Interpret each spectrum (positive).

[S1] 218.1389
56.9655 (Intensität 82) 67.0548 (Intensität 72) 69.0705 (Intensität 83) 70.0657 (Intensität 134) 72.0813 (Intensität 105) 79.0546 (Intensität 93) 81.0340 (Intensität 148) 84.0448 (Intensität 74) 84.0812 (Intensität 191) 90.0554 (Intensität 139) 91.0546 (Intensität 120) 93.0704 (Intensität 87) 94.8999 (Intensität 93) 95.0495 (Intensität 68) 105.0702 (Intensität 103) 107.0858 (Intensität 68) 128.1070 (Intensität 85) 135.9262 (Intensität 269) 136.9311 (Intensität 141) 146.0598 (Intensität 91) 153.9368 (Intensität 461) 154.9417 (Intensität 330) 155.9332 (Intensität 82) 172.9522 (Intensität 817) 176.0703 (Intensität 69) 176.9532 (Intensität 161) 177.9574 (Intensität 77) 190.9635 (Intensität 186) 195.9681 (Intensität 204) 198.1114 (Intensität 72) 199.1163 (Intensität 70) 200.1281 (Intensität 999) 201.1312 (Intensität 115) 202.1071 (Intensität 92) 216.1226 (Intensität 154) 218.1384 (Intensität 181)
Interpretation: Ion formula C10H20NO4+; adduct and structure open. A better scan would help confirm this. Retention 352 s.

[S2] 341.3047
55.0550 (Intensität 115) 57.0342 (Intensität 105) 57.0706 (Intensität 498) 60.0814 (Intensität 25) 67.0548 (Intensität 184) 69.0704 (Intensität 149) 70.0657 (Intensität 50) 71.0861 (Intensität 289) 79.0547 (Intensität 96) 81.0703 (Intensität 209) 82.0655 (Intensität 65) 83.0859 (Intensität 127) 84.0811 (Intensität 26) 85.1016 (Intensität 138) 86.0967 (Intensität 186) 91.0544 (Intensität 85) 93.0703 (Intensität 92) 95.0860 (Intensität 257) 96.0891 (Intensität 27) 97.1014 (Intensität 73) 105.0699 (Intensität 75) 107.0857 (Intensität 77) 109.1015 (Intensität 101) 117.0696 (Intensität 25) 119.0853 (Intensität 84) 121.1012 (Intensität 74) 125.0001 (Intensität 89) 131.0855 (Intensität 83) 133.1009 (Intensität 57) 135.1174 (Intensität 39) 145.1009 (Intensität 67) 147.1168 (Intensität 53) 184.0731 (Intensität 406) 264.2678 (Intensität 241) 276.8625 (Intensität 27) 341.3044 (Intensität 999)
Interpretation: Small ions: 135.1174 C10H15+, 133.1009 C10H13+, 131.0855 C10H11+, 121.1012 C9H13+, 119.0853 C9H11+, 109.1015 C8H13+, 107.0857 C8H11+, 105.0699 C8H9+, 97.1014 C7H13+, 95.0860 C7H11+, 93.0703 C7H9+, 91.0544 C7H7+, 86.0967 C5H12N+, 85.1016 C6H13+, 84.0811 C5H10N+, 83.0859 C6H11+, 82.0655 C5H8N+, 81.0703 C6H9+, 79.0547 C6H7+, 71.0861 C5H11+, 70.0657 C4H8N+, 69.0704 C5H9+, 67.0548 C5H7+, 60.0814 C3H10N+, 57.0706 C4H9+, 57.0342 C3H5O+, 55.0550 C4H7+. Often a marker: 91.0544 (benzyl or tropylium); isomers are possible. Formula: undetermined. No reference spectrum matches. Retention 346 s.

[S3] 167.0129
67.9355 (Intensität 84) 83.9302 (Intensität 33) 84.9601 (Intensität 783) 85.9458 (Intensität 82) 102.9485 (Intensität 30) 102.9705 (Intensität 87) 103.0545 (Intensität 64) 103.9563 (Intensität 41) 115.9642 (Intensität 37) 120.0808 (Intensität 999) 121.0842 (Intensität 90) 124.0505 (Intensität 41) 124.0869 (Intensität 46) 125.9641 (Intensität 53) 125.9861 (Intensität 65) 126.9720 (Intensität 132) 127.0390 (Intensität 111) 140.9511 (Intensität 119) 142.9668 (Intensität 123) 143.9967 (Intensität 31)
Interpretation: Likely inorganic or metal-containing ion. A better scan would help confirm this. Retention 347 s.

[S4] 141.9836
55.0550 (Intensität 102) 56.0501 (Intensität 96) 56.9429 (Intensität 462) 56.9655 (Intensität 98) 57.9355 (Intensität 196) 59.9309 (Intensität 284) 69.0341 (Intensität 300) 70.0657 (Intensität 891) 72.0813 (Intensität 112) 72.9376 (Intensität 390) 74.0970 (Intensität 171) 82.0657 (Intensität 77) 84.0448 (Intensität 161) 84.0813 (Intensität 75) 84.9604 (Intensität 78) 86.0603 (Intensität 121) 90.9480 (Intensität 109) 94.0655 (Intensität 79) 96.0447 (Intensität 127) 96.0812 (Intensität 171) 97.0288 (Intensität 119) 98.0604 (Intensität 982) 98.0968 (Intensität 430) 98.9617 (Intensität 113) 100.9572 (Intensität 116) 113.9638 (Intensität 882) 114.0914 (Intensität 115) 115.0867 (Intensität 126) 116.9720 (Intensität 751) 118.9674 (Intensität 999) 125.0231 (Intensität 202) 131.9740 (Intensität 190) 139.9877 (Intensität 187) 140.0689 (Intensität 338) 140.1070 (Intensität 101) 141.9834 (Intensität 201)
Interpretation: Likely inorganic or metal-containing ion. A better scan would help confirm this. Retention 354 s.

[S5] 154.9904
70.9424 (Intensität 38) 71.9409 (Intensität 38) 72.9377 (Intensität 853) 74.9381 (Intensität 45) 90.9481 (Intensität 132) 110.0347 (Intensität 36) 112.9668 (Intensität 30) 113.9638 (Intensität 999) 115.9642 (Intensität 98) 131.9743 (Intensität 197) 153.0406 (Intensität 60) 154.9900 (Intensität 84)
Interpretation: Likely inorganic or metal-containing ion. Retention 354 s.

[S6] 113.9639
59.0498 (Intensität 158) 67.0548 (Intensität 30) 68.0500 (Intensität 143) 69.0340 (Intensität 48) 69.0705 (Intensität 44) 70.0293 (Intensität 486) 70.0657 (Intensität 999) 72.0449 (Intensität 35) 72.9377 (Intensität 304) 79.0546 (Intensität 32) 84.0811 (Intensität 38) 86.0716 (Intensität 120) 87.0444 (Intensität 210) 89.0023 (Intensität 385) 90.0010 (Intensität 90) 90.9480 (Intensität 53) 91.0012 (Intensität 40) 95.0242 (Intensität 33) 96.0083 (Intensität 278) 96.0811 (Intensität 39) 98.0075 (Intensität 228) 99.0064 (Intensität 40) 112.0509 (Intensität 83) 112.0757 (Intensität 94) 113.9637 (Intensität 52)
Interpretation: Formula: undetermined. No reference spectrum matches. Retention 356 s.

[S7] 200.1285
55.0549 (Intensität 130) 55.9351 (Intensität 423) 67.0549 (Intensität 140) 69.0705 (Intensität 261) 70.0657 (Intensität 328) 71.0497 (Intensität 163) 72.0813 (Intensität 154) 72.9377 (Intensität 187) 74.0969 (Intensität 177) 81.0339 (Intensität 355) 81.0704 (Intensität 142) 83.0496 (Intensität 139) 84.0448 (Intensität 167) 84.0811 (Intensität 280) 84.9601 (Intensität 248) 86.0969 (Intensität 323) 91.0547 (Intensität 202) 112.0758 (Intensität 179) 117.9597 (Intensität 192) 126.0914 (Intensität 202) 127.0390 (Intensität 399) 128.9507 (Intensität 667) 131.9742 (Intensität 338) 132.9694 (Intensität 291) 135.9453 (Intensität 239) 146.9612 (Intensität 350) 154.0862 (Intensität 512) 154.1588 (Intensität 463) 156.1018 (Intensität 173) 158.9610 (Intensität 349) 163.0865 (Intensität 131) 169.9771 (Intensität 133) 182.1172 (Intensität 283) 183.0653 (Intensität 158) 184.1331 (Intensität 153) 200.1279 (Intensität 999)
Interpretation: Ion C10H18NO3+, likely [M+H]+ of C10H17NO3; structure open. Retention 355 s.
Peak formulas, by exact mass: 55.0549 C4H7+; 67.0549 C5H7+; 69.0705 C5H9+; 70.0657 C4H8N+; 71.0497 C4H7O+; 72.0813 C4H10N+; 74.0969 C4H12N+; 81.0339 C5H5O+; 81.0704 C6H9+; 83.0496 C5H7O+; 84.0448 C4H6NO+; 84.0811 C5H10N+; 86.0969 C5H12N+; 91.0547 C7H7+; 112.0758 C6H10NO+ (loss of C4H8O2); 126.0914 C7H12NO+ (loss of C3H6O2); 127.0390 C6H7O3+ (loss of C4H11N); 154.0862 C8H12NO2+ (loss of C2H6O); 156.1018 C8H14NO2+ (loss of C2H4O); 182.1172 C10H16NO2+ (loss of H2O); 200.1279 precursor

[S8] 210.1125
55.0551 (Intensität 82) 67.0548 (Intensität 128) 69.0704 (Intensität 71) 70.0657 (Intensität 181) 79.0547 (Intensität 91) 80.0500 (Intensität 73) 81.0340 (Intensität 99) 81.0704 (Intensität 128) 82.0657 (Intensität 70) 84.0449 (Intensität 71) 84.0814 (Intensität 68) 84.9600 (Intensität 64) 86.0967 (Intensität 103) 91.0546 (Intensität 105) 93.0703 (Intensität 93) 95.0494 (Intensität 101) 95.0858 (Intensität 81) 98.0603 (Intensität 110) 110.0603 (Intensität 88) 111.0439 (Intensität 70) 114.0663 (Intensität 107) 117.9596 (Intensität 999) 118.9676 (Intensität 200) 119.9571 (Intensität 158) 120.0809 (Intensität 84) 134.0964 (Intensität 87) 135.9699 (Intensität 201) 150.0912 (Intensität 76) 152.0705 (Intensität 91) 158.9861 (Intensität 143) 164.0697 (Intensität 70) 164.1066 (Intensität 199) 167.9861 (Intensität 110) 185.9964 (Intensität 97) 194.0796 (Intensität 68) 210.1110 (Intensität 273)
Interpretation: Ion formula probably C11H16NO3+. Much of the strong signal is not assigned to this ion. Retention 347 s.

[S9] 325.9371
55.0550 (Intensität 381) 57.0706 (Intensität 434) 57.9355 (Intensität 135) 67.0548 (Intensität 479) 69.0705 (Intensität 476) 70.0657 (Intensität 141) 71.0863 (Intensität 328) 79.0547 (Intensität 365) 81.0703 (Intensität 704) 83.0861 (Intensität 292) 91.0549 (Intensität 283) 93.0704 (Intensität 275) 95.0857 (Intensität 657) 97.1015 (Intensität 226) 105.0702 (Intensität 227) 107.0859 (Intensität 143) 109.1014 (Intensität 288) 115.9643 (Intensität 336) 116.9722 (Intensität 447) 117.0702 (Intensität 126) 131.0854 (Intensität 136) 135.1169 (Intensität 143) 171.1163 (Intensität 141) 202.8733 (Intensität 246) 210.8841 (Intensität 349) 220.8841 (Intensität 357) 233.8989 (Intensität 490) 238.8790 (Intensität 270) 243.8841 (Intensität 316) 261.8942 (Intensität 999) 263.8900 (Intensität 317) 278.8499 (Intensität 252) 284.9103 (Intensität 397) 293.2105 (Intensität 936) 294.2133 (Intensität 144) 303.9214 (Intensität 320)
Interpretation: Likely inorganic or metal-containing ion. A better scan would help confirm this. Retention 348 s.

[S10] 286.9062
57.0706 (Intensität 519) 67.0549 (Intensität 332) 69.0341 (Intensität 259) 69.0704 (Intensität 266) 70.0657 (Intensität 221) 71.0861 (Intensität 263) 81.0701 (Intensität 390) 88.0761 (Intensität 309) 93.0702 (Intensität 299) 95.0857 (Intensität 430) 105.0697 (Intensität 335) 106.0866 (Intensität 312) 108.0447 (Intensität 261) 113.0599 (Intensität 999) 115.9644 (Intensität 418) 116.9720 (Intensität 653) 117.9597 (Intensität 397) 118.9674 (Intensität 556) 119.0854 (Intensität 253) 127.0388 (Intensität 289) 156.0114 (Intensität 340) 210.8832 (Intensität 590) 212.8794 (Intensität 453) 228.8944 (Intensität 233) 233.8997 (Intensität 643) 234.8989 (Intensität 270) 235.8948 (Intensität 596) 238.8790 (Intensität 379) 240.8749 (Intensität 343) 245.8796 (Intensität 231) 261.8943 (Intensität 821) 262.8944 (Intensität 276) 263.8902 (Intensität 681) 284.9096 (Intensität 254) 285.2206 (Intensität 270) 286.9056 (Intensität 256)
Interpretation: Likely inorganic or metal-containing ion. Retention 350 s.

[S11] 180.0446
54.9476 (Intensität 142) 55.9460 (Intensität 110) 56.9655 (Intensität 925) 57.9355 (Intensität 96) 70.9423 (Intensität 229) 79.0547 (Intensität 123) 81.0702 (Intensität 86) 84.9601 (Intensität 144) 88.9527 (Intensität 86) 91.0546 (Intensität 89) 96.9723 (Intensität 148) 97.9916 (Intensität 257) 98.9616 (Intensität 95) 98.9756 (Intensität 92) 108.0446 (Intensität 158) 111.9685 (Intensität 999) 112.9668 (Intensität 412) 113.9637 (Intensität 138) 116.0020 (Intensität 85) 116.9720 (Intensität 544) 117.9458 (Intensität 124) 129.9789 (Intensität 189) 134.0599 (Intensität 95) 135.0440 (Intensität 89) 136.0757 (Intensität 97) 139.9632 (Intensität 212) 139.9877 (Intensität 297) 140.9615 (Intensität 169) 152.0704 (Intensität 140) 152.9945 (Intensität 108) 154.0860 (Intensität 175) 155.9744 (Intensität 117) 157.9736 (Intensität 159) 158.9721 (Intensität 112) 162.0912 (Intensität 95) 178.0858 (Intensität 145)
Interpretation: Likely inorganic or metal-containing ion. A better scan would help confirm this. Retention 356 s.

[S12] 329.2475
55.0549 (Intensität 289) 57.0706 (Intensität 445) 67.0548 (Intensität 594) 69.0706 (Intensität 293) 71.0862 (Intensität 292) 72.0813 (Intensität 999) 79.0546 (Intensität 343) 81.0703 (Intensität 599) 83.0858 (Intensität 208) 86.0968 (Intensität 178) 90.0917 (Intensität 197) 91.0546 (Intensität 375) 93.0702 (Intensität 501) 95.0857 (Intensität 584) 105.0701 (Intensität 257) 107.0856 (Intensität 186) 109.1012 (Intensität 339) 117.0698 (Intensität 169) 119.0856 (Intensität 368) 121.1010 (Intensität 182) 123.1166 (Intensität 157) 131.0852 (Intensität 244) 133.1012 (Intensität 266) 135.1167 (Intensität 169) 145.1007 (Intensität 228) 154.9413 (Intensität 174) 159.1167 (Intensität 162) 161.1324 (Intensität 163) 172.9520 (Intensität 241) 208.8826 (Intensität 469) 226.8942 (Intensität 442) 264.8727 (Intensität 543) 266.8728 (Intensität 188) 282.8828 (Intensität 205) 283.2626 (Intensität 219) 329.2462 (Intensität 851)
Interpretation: Small ions: 161.1324 C12H17+, 159.1167 C12H15+, 145.1007 C11H13+, 135.1167 C10H15+, 133.1012 C10H13+, 131.0852 C10H11+, 123.1166 C9H15+, 121.1010 C9H13+, 119.0856 C9H11+, 117.0698 C9H9+, 109.1012 C8H13+, 107.0856 C8H11+, 105.0701 C8H9+, 95.0857 C7H11+, 93.0702 C7H9+, 91.0546 C7H7+, 90.0917 C4H12NO+, 86.0968 C5H12N+, 83.0858 C6H11+, 81.0703 C6H9+, 79.0546 C6H7+, 72.0813 C4H10N+, 71.0862 C5H11+, 69.0706 C5H9+, 67.0548 C5H7+, 57.0706 C4H9+, 55.0549 C4H7+. Often a marker: 91.0546 (benzyl or tropylium), 86.0968 (leucine or isoleucine immonium); isomers are possible. Formula: undetermined. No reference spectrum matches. Retention 352 s.

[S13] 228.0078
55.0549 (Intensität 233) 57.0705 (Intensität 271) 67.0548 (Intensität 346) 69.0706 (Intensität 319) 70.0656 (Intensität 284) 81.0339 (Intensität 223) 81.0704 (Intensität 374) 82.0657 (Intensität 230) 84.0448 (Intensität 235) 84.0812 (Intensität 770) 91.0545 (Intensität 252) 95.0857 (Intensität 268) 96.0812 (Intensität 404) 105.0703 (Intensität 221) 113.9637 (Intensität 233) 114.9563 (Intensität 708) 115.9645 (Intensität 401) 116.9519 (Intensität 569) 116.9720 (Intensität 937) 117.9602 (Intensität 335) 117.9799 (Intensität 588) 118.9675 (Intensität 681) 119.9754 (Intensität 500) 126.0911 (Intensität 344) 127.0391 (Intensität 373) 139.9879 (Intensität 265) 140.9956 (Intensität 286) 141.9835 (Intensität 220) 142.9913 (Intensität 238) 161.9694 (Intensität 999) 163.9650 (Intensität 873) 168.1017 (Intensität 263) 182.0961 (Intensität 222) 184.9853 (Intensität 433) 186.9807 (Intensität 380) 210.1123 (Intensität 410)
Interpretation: Likely inorganic or metal-containing ion. A better scan would help confirm this. Retention 352 s.

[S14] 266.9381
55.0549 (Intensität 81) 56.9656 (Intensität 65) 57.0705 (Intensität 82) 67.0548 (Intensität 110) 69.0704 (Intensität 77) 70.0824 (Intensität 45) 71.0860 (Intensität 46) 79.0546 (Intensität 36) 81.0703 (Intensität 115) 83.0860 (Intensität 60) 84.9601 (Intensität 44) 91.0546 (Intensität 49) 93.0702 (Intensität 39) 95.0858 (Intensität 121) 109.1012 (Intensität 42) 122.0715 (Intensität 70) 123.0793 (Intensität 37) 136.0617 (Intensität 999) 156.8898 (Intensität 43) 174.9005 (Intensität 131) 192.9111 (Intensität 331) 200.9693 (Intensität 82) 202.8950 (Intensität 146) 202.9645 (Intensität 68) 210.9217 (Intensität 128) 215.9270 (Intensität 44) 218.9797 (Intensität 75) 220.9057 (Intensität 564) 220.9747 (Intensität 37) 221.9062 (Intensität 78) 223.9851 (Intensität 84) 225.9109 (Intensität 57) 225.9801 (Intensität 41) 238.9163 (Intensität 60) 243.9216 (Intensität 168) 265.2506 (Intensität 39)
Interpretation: Likely inorganic or metal-containing ion. A better scan would help confirm this. Retention 351 s.

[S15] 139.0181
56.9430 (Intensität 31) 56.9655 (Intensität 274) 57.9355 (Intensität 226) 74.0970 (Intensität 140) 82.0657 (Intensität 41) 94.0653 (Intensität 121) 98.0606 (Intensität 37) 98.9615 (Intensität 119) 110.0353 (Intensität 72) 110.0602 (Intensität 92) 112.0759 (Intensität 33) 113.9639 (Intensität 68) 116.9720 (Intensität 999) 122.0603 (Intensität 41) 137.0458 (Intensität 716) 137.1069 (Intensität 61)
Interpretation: Likely inorganic or metal-containing ion. A better scan would help confirm this. Retention 352 s.

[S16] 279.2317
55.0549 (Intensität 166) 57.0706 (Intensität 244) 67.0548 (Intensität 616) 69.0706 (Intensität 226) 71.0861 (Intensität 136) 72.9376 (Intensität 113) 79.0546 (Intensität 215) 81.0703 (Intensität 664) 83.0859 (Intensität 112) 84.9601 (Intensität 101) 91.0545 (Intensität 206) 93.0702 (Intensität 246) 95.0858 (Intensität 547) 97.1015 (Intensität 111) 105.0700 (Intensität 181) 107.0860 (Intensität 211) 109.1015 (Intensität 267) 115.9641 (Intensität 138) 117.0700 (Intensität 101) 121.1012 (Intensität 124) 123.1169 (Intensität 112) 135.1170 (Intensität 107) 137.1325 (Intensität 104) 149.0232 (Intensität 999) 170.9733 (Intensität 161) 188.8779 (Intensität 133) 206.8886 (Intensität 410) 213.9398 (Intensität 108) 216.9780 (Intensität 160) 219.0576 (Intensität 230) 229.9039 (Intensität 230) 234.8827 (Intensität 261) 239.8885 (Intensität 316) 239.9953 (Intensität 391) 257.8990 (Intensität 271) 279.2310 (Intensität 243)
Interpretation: Ion formula C18H31O2+; adduct and structure open. Likely class: Fatty Acyls. Retention 348 s.
Peak formulas, by exact mass: 55.0549 C4H7+; 57.0706 C4H9+; 67.0548 C5H7+; 69.0706 C5H9+; 71.0861 C5H11+; 79.0546 C6H7+; 81.0703 C6H9+; 83.0859 C6H11+; 91.0545 C7H7+; 93.0702 C7H9+; 95.0858 C7H11+; 97.1015 C7H13+; 105.0700 C8H9+; 107.0860 C8H11+; 109.1015 C8H13+; 117.0700 C9H9+; 121.1012 C9H13+; 123.1169 C9H15+; 135.1170 C10H15+; 137.1325 C10H17+; 279.2310 precursor

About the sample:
Sample origin: Mus musculus
Mass spectrometer: Q Exactive Plus
Run details: health: acute Chagas disease; time: 17 days after infection; material: liver; method: C8 column, positive mode, Q Exactive Plus; strain: C3H/HeJ; treatment: infected, benznidazole
Study: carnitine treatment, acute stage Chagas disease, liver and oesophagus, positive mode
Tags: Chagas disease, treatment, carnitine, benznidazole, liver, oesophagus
